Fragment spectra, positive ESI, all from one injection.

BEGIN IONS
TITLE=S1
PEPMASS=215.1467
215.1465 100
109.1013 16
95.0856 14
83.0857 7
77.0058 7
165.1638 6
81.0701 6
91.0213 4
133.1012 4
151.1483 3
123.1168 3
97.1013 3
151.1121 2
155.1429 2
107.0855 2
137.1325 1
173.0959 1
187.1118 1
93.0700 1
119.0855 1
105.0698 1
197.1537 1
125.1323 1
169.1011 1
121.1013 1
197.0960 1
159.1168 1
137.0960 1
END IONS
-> Ion C12H23OS+, likely [M+H]+ of C12H22OS; structure open. Retention time: 481 s.
Annotated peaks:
- 77.0058: C2H5OS+
- 81.0701: C6H9+
- 83.0857: C6H11+
- 91.0213: C3H7OS+
- 93.0700: C7H9+
- 95.0856: C7H11+
- 97.1013: C7H13+
- 105.0698: C8H9+
- 107.0855: C8H11+
- 109.1013: C8H13+
- 119.0855: C9H11+ loss of C3H12OS
- 121.1013: C9H13+ loss of C3H10OS
- 123.1168: C9H15+ loss of C3H8OS
- 125.1323: C9H17+ loss of C3H6OS
- 133.1012: C10H13+ loss of C2H10OS
- 137.0960: C9H13O+ loss of C3H10S
- 137.1325: C10H17+ loss of C2H6OS
- 151.1121: C10H15O+ loss of C2H8S
- 151.1483: C11H19+ loss of CH4OS
- 155.1429: C10H19O+ loss of C2H4S
- 165.1638: C12H21+ loss of H2OS
- 215.1465: C12H23OS+ precursor

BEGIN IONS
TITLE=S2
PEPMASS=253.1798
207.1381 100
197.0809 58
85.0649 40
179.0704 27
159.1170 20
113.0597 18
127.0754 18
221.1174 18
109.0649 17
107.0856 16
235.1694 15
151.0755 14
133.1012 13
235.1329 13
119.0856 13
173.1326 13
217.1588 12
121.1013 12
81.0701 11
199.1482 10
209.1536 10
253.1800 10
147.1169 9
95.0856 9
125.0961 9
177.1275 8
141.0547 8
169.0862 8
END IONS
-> Ion C15H25O3+, likely [M+H]+ of C15H24O3; structure open. Retention time: 482 s.
Annotated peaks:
- 81.0701: C6H9+
- 85.0649: C5H9O+
- 95.0856: C7H11+
- 107.0856: C8H11+
- 109.0649: C7H9O+
- 113.0597: C6H9O2+
- 119.0856: C9H11+
- 121.1013: C9H13+
- 125.0961: C8H13O+
- 127.0754: C7H11O2+
- 133.1012: C10H13+
- 141.0547: C7H9O3+
- 147.1169: C11H15+
- 151.0755: C9H11O2+
- 159.1170: C12H15+ loss of C3H10O3
- 169.0862: C9H13O3+ loss of C6H12
- 173.1326: C13H17+ loss of C2H8O3
- 177.1275: C12H17O+ loss of C3H8O2
- 199.1482: C15H19+ loss of 3 H2O
- 207.1381: C13H19O2+ loss of C2H6O
- 209.1536: C13H21O2+ loss of C2H4O
- 217.1588: C15H21O+ loss of 2 H2O
- 235.1694: C15H23O2+ loss of H2O
- 253.1800: C15H25O3+ precursor

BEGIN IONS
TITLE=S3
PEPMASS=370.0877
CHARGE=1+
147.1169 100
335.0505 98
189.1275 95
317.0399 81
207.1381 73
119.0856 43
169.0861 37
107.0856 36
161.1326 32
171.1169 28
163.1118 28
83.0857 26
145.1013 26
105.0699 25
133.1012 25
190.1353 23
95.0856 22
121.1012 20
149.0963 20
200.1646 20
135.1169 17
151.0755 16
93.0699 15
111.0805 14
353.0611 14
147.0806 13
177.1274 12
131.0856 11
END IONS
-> Precursor loses NH3 to 353.0611, H2O + NH3 to 335.0505. Fragments with one fitting formula: 169.0861 C9H13O3+, 163.1118 C11H15O+, 161.1326 C12H17+, 151.0755 C9H11O2+, 149.0963 C10H13O+, 147.1169 C11H15+, 145.1013 C11H13+, 135.1169 C10H15+, 133.1012 C10H13+, 131.0856 C10H11+, 121.1012 C9H13+, 119.0856 C9H11+, 111.0805 C7H11O+, 107.0856 C8H11+, 105.0699 C8H9+, 95.0856 C7H11+, 93.0699 C7H9+, 83.0857 C6H11+. Formula candidates: C17H21ClNO4S+ (96% of fragment height). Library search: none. Retention time: 505 s.

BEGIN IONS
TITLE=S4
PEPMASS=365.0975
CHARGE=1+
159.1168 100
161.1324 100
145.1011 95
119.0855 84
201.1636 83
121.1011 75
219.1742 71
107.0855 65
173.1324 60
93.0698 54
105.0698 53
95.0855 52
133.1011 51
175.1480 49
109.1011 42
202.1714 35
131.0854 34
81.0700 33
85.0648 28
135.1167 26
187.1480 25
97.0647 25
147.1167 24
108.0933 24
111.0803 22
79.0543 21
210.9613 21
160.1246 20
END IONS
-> Fragments with one fitting formula: 161.1324 C12H17+, 159.1168 C12H15+, 147.1167 C11H15+, 145.1011 C11H13+, 135.1167 C10H15+, 133.1011 C10H13+, 131.0854 C10H11+, 121.1011 C9H13+, 119.0855 C9H11+, 111.0803 C7H11O+, 109.1011 C8H13+, 107.0855 C8H11+, 105.0698 C8H9+, 97.0647 C6H9O+, 95.0855 C7H11+, 93.0698 C7H9+, 85.0648 C5H9O+, 81.0700 C6H9+, 79.0543 C6H7+. Formula candidates: C19H22ClO3S+ (94% of fragment height); C16H17N2O8+ (80% of fragment height); C18H22O4PS+ (94% of fragment height). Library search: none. Retention time: 512 s.

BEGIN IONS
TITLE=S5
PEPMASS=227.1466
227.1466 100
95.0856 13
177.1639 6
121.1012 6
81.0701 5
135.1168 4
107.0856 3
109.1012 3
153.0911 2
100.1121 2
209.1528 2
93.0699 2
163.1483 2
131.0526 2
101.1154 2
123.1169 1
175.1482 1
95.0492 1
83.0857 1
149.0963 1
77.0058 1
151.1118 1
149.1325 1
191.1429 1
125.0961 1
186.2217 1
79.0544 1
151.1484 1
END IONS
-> Ion C13H23OS+, likely [M+H]+ of C13H22OS; structure open. Retention time: 513 s.
Annotated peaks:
- 77.0058: C2H5OS+
- 79.0544: C6H7+
- 81.0701: C6H9+
- 83.0857: C6H11+
- 93.0699: C7H9+
- 95.0492: C6H7O+
- 95.0856: C7H11+
- 107.0856: C8H11+
- 109.1012: C8H13+
- 121.1012: C9H13+
- 123.1169: C9H15+
- 125.0961: C8H13O+
- 131.0526: C6H11OS+ loss of C7H12
- 135.1168: C10H15+ loss of C3H8OS
- 149.0963: C10H13O+ loss of C3H10S
- 149.1325: C11H17+ loss of C2H6OS
- 151.1118: C10H15O+ loss of C3H8S
- 151.1484: C11H19+ loss of C2H4OS
- 163.1483: C12H19+ loss of CH4OS
- 175.1482: C13H19+ loss of H4OS
- 177.1639: C13H21+ loss of H2OS
- 191.1429: C13H19O+ loss of H4S
- 227.1466: C13H23OS+ precursor

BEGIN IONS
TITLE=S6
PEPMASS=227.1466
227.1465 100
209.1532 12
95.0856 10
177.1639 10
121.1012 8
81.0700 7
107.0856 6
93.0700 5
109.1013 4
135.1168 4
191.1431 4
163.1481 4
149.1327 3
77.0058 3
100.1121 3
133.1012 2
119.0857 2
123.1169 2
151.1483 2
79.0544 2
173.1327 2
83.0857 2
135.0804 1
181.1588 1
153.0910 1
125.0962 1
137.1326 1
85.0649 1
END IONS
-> Ion C13H23OS+, likely [M+H]+ of C13H22OS; structure open. Retention time: 520 s.
Annotated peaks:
- 77.0058: C2H5OS+
- 79.0544: C6H7+
- 81.0700: C6H9+
- 83.0857: C6H11+
- 85.0649: C5H9O+
- 93.0700: C7H9+
- 95.0856: C7H11+
- 107.0856: C8H11+
- 109.1013: C8H13+
- 119.0857: C9H11+
- 121.1012: C9H13+
- 123.1169: C9H15+
- 125.0962: C8H13O+
- 133.1012: C10H13+ loss of C3H10OS
- 135.0804: C9H11O+ loss of C4H12S
- 135.1168: C10H15+ loss of C3H8OS
- 137.1326: C10H17+ loss of C3H6OS
- 149.1327: C11H17+ loss of C2H6OS
- 151.1483: C11H19+ loss of C2H4OS
- 163.1481: C12H19+ loss of CH4OS
- 173.1327: C13H17+ loss of H6OS
- 177.1639: C13H21+ loss of H2OS
- 181.1588: C12H21O+ loss of CH2S
- 191.1431: C13H19O+ loss of H4S
- 227.1465: C13H23OS+ precursor

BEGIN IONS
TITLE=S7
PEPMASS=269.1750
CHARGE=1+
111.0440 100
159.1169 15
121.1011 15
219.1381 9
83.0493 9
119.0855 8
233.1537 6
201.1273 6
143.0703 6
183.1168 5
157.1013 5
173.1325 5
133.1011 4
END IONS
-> Ion C15H25O4+, likely [M+H]+ of C15H24O4; structure open. Retention time: 526 s.
Annotated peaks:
- 83.0493: C5H7O+
- 111.0440: C6H7O2+
- 119.0855: C9H11+
- 121.1011: C9H13+
- 133.1011: C10H13+
- 143.0703: C7H11O3+
- 157.1013: C12H13+
- 159.1169: C12H15+
- 173.1325: C13H17+ loss of C2H8O4
- 183.1168: C14H15+ loss of CH10O4
- 201.1273: C14H17O+ loss of CH8O3
- 219.1381: C14H19O2+ loss of CH6O2
- 233.1537: C15H21O2+ loss of 2 H2O

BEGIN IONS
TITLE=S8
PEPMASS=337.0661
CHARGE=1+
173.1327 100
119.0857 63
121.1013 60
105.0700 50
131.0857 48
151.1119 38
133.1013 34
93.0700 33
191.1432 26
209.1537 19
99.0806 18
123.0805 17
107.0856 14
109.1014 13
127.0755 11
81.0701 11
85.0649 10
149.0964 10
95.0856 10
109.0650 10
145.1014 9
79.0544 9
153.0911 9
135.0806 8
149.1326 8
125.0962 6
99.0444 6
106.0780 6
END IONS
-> Fragments with one fitting formula: 135.0806 C9H11O+, 133.1013 C10H13+, 131.0857 C10H11+, 127.0755 C7H11O2+, 125.0962 C8H13O+, 123.0805 C8H11O+, 121.1013 C9H13+, 119.0857 C9H11+, 109.1014 C8H13+, 109.0650 C7H9O+, 107.0856 C8H11+, 105.0700 C8H9+, 99.0806 C6H11O+, 99.0444 C5H7O2+, 95.0856 C7H11+, 93.0700 C7H9+, 85.0649 C5H9O+, 81.0701 C6H9+, 79.0544 C6H7+. Formula candidates: C14H18BrN4O+ (88% of fragment height); C17H18ClO3S+ (91% of fragment height). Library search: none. Retention time: 544 s.

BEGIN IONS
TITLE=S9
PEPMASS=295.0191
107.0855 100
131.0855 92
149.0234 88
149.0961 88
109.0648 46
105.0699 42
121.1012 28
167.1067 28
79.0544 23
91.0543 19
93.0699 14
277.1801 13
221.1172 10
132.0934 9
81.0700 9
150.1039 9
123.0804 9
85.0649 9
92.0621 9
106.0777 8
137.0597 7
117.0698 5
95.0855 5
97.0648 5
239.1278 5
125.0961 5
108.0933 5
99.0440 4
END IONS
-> Fragments with one fitting formula: 93.0699 C7H9+, 91.0543 C7H7+, 85.0649 C5H9O+, 81.0700 C6H9+, 79.0544 C6H7+. Formula candidates: C14H12ClO3S+ (71% of fragment height). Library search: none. Retention time: 558 s.

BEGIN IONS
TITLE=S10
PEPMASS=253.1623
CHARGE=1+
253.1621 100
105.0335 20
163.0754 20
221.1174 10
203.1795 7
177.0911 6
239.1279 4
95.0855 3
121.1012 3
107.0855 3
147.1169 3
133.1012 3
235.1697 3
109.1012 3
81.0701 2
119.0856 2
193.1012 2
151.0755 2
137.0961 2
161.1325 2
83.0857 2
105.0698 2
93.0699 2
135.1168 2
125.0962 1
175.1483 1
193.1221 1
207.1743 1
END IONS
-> Fragments with one fitting formula: 161.1325 C12H17+, 147.1169 C11H15+, 137.0961 C9H13O+, 135.1168 C10H15+, 133.1012 C10H13+, 125.0962 C8H13O+, 121.1012 C9H13+, 119.0856 C9H11+, 109.1012 C8H13+, 107.0855 C8H11+, 105.0698 C8H9+, 95.0855 C7H11+, 93.0699 C7H9+, 83.0857 C6H11+, 81.0701 C6H9+. No formula scored well. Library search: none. Retention time: 561 s.

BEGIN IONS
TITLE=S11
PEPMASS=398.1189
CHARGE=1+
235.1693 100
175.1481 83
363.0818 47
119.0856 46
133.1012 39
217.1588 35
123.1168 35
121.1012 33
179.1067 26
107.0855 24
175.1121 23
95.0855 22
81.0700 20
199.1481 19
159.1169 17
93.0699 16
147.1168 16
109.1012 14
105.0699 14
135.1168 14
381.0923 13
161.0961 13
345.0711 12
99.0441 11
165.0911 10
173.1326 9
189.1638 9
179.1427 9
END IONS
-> Precursor loses NH3 to 381.0923, H2O + NH3 to 363.0818. Fragments with one fitting formula: 173.1326 C13H17+, 165.0911 C10H13O2+, 159.1169 C12H15+, 147.1168 C11H15+, 135.1168 C10H15+, 133.1012 C10H13+, 123.1168 C9H15+, 121.1012 C9H13+, 119.0856 C9H11+, 109.1012 C8H13+, 107.0855 C8H11+, 105.0699 C8H9+, 99.0441 C5H7O2+, 95.0855 C7H11+, 93.0699 C7H9+, 81.0700 C6H9+. Formula candidates: C12H26NNaO10P+ (100% of fragment height). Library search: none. Retention time: 563 s.

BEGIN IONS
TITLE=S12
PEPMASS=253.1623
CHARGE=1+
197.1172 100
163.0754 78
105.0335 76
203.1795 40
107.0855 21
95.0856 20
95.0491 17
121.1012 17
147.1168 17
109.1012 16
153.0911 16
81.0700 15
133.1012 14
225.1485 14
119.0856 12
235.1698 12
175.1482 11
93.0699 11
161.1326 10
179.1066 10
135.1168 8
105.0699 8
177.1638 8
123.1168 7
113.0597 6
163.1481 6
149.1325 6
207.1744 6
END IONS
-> Fragments with one fitting formula: 163.1481 C12H19+, 161.1326 C12H17+, 149.1325 C11H17+, 147.1168 C11H15+, 135.1168 C10H15+, 133.1012 C10H13+, 123.1168 C9H15+, 121.1012 C9H13+, 119.0856 C9H11+, 109.1012 C8H13+, 107.0855 C8H11+, 105.0699 C8H9+, 95.0856 C7H11+, 95.0491 C6H7O+, 93.0699 C7H9+, 81.0700 C6H9+. No formula scored well. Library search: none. Retention time: 575 s.

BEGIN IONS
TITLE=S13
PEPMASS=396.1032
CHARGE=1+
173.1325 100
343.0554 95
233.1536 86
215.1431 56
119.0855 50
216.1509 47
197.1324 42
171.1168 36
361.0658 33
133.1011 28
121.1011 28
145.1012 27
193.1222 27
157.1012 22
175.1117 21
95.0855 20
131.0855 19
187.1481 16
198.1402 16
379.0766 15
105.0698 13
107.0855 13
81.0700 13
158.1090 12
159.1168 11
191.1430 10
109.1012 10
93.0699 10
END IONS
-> Precursor loses NH3 to 379.0766, H2O + NH3 to 361.0658. Fragments with one fitting formula: 173.1325 C13H17+, 171.1168 C13H15+, 159.1168 C12H15+, 157.1012 C12H13+, 145.1012 C11H13+, 133.1011 C10H13+, 131.0855 C10H11+, 121.1011 C9H13+, 119.0855 C9H11+, 109.1012 C8H13+, 107.0855 C8H11+, 105.0698 C8H9+, 95.0855 C7H11+, 93.0699 C7H9+, 81.0700 C6H9+. Formula candidates: C19H23ClNO4S+ (100% of fragment height). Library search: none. Retention time: 583 s.

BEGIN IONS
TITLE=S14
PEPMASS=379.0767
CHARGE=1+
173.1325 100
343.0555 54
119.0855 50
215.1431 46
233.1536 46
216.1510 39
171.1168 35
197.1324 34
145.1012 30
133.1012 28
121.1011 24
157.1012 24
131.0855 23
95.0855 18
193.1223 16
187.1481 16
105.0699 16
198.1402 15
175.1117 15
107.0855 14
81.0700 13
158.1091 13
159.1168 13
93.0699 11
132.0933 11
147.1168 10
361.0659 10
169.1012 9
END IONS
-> Precursor loses 2 H2O to 343.0555. Formula candidates: C16H20BrN4O2+ (94% of fragment height); C19H20ClO4S+ (94% of fragment height). The first would be C16H19BrN4O2 as [M+H]+. If C16H20BrN4O2+: main product ions: 361.0659 C16H18BrN4O+, 343.0555 C16H16BrN4+, 193.1223 C12H17O2+, 187.1481 C14H19+, 175.1117 C12H15O+, 173.1325 C13H17+, 171.1168 C13H15+, 169.1012 C13H13+, 159.1168 C12H15+, 157.1012 C12H13+, 147.1168 C11H15+, 145.1012 C11H13+, 133.1012 C10H13+, 131.0855 C10H11+, 121.1011 C9H13+, 119.0855 C9H11+, 107.0855 C8H11+, 105.0699 C8H9+, 95.0855 C7H11+, 93.0699 C7H9+, 81.0700 C6H9+. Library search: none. Retention time: 583 s.

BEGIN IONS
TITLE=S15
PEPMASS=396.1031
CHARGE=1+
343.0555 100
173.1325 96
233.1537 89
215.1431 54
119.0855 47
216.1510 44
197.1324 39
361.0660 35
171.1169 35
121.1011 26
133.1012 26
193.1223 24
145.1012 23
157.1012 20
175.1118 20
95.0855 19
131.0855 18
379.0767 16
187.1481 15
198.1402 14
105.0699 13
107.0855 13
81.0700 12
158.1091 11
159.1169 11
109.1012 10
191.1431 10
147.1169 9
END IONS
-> Precursor loses NH3 to 379.0767, H2O + NH3 to 361.0660. Fragments with one fitting formula: 173.1325 C13H17+, 171.1169 C13H15+, 159.1169 C12H15+, 157.1012 C12H13+, 147.1169 C11H15+, 145.1012 C11H13+, 133.1012 C10H13+, 131.0855 C10H11+, 121.1011 C9H13+, 119.0855 C9H11+, 109.1012 C8H13+, 107.0855 C8H11+, 105.0699 C8H9+, 95.0855 C7H11+, 81.0700 C6H9+. No formula scored well. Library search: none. Retention time: 589 s.

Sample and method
Source given for the study: environmental samples
MS platform: Q Exactive
Study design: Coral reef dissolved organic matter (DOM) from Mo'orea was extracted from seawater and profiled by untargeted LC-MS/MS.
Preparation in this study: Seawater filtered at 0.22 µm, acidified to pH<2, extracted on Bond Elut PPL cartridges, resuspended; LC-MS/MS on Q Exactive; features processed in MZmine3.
Material: seawater DOM (PPL extract)
Method: Q Exactive LC-MS/MS, PPL extract
Setting: coral reef, Mo'orea
Dataset: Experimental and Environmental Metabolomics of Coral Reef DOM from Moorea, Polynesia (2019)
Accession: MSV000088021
